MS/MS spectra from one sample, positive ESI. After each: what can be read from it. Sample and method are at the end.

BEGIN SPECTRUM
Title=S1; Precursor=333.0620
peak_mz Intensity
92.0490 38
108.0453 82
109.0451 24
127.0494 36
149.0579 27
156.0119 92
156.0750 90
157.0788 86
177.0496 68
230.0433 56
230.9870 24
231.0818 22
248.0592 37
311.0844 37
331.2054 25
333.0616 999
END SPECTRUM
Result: Likely Sulfadimethoxine, COc1cc(NS(=O)(=O)c2ccc(N)cc2)nc(OC)n1 or a close isomer (C12H14N4O4S, [M+Na]+). Likely class: Benzene and substituted derivatives. Retention time: 3.8 min.
Assigned peaks: m/z 92.0490 C6H6N+; m/z 127.0494 C5H7N2O2+; m/z 156.0119 C6H6NO2S+; m/z 177.0496 C6H8N3NaO2+•; m/z 248.0592 C10H13N2NaO2S+•; m/z 333.0616 C12H14N4NaO4S+ (precursor)
Ranked candidates for C12H14N4O4S [M+Na]+: Sulfadimethoxine, COc1cc(NS(=O)(=O)c2ccc(N)cc2)nc(OC)n1, p=0.36; Sulfadoxine, COc1ncnc(NS(=O)(=O)c2ccc(N)cc2)c1OC, p=0.04; other, p=0.60

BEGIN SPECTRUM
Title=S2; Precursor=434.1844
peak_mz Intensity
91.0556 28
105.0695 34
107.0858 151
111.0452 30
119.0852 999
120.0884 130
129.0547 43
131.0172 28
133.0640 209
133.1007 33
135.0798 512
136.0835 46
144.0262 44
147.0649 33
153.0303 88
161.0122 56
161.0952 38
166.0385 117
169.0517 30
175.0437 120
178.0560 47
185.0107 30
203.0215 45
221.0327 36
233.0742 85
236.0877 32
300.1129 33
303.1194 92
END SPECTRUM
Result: By mass alone: 119.0852 C9H11+, 107.0858 C8H11+. Retention time: 5.7 min.

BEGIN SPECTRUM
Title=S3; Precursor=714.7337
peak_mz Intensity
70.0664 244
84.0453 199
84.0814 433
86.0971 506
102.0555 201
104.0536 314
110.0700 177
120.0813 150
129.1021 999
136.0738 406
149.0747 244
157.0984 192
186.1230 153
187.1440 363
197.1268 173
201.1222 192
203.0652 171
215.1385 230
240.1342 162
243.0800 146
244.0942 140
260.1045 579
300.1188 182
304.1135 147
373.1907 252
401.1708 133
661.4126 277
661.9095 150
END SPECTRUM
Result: By mass alone: 129.1021 C6H13N2O+, 120.0813 C8H10N+, 102.0555 C4H8NO2+. Retention time: 3.9 min.

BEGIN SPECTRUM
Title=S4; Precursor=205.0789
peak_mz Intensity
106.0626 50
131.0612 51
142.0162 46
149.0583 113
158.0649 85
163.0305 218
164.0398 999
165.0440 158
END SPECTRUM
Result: C11H13N2S+; most likely C11H12N2S as [M+H]+. No structure assigned. This scan alone may not settle the call. Retention time: 3.2 min.
Assigned peaks: m/z 164.0398 C8H8N2S+•

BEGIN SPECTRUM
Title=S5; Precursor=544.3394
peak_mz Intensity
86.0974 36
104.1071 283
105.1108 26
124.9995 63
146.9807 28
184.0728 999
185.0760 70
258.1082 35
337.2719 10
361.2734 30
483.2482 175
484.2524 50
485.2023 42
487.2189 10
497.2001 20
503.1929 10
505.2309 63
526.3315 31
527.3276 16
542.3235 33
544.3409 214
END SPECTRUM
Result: Likely the lipid LPC 20:4 (C28H50NO7P, [M+H]+). Retention time: 6.2 min.
Assigned peaks: m/z 104.1071 C5H14NO+; m/z 124.9995 C2H6O4P+; m/z 544.3409 C28H51NO7P+ (precursor)

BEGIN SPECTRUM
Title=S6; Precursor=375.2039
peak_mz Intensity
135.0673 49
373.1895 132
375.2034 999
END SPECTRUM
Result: Composition C22H28N2NaO2+; not identified further. Another ion of the same compound would help confirm this. Retention time: 4.7 min.

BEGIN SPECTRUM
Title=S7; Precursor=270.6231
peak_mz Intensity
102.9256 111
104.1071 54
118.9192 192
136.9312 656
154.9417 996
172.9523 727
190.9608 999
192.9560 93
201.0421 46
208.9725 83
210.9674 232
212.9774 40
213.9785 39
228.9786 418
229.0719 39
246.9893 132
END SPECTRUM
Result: Likely inorganic or metal-containing ion. Retention time: 6.2 min.

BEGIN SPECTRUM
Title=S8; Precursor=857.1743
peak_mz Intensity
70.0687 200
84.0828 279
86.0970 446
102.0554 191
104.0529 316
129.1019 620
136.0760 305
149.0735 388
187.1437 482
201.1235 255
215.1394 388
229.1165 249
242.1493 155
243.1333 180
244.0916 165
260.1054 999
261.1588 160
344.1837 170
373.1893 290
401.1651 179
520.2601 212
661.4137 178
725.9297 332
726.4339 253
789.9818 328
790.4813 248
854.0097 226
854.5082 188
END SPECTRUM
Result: By mass alone: 136.0760 C8H10NO+, 129.1019 C6H13N2O+, 102.0554 C4H8NO2+, 86.0970 C5H12N+. Often a marker: 136.0760 (tyrosine immonium), 86.0970 (leucine or isoleucine immonium); isomers are possible. Retention time: 3.9 min.

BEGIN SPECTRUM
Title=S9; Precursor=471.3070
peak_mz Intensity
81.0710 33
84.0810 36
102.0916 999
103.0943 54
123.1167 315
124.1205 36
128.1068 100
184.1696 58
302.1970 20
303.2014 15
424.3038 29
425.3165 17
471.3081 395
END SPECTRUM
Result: Ion formula probably C24H43N2O7+. Retention time: 4.7 min.
Assigned peaks: m/z 102.0916 C5H12NO+; m/z 123.1167 C9H15+; m/z 128.1068 C7H14NO+; m/z 184.1696 C11H22NO+; m/z 471.3081 C24H43N2O7+ (precursor)

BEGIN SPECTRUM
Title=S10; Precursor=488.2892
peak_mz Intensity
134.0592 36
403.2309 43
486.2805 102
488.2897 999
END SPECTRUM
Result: Ion formula probably C28H39N3NaO3+. This scan alone may not settle the call. Retention time: 5.0 min.

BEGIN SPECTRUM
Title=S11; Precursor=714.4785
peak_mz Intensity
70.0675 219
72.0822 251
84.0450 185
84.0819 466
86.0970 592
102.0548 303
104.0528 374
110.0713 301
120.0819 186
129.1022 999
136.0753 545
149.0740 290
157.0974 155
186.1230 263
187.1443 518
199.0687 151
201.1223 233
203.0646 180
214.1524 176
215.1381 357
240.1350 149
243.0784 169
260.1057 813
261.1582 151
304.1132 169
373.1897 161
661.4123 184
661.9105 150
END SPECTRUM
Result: By mass alone: 136.0753 C8H10NO+, 129.1022 C6H13N2O+, 102.0548 C4H8NO2+, 86.0970 C5H12N+, 84.0450 C4H6NO+. Often a marker: 136.0753 (tyrosine immonium), 86.0970 (leucine or isoleucine immonium), 84.0450 (glutamate or glutamine fragment); isomers are possible. Retention time: 4.0 min.

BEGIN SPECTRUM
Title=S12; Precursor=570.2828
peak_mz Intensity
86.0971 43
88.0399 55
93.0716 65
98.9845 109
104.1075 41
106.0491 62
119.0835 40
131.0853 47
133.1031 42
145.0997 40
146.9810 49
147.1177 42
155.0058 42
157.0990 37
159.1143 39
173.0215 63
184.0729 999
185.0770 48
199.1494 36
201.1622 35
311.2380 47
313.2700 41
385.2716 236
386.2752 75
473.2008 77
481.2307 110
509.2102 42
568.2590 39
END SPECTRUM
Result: Likely the lipid LPS 22:6 (C28H44NO9P, [M+H]+). Retention time: 6.2 min.
Assigned peaks: m/z 86.0971 C5H12N+; m/z 88.0399 C3H6NO2+; m/z 98.9845 H4O4P+; m/z 104.1075 C5H14NO+; m/z 106.0491 C3H8NO3+; m/z 131.0853 C10H11+; m/z 173.0215 C3H10O6P+

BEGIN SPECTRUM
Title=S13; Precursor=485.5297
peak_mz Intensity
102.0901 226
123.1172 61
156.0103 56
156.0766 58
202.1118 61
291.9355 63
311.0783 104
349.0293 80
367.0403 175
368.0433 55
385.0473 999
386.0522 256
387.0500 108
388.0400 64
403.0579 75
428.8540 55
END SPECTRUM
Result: Likely inorganic or metal-containing ion. This scan alone may not settle the call. Retention time: 3.8 min.

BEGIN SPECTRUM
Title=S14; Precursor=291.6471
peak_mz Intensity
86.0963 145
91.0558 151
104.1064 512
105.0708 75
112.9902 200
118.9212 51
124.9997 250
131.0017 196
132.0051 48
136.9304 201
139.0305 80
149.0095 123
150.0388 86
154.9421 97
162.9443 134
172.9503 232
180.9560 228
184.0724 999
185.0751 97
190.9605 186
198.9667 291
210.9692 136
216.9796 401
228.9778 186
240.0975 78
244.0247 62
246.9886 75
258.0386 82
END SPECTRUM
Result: By mass alone: 86.0963 C5H12N+. Retention time: 6.2 min.

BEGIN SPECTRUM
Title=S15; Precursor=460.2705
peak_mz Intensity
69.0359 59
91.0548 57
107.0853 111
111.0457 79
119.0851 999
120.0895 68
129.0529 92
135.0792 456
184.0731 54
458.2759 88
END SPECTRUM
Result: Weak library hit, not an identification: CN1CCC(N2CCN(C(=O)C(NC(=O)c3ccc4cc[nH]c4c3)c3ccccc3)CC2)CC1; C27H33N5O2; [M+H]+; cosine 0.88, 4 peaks. By mass alone: 119.0851 C9H11+, 107.0853 C8H11+, 91.0548 C7H7+. Retention time: 5.7 min.

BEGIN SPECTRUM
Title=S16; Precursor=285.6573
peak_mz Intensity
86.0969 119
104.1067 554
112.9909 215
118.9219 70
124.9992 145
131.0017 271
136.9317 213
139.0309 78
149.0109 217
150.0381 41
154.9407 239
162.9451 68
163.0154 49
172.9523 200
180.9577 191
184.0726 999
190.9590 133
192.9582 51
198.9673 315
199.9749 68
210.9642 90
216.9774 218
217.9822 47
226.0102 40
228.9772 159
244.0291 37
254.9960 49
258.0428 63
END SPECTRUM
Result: Likely inorganic or metal-containing ion. This scan alone may not settle the call. Retention time: 6.4 min.

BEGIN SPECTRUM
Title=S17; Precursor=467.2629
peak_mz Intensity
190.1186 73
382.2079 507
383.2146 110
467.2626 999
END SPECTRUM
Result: Ion formula probably C24H36N4NaO4+. Retention time: 3.3 min.
Assigned peaks: m/z 190.1186 C7H16N3O3+; m/z 382.2079 C20H29N3NaO3+; m/z 467.2626 C24H36N4NaO4+ (precursor)
Ranked candidates for C24H36N4O4 [M+Na]+: CCCNC(=O)N(C)CC1Oc2ncc(C3=CCCC3)cc2C(=O)N(C(C)CO)CC1C, p=0.07; CC(C)NC(=O)N1CCC(CC(=O)O)C(CCN2CC3CC(C2)c2cccc(=O)n2C3)C1, p=0.04; other, p=0.89

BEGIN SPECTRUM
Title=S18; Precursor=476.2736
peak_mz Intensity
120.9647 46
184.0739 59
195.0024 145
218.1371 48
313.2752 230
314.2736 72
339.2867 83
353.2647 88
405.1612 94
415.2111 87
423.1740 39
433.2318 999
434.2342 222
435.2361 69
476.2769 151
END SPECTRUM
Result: Likely the lipid LPE 16:0 (C21H44NO7P, [M+Na]+). Retention time: 6.4 min.
Assigned peaks: m/z 195.0024 C3H9NaO6P+; m/z 339.2867 C19H40NaO3+; m/z 353.2647 C19H38NaO4+; m/z 433.2318 C19H39NaO7P+; m/z 476.2769 C21H44NNaO7P+ (precursor)

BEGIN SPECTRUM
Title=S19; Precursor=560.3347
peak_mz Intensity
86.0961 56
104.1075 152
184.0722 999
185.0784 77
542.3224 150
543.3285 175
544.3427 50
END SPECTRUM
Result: Likely the lipid LPC 20:4;O (C28H50NO8P, [M+H]+). Retention time: 5.4 min.
Assigned peaks: m/z 86.0961 C5H12N+; m/z 104.1075 C5H14NO+; m/z 542.3224 C28H49NO7P+; m/z 543.3285 C28H50NO7P+•

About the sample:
Sample origin: Mus musculus
Instrument: impact
Preparation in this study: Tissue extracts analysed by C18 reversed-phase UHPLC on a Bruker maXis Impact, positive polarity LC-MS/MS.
Sample metadata: material: uterus; method: C18 RP-UHPLC positive maXis Impact
Repository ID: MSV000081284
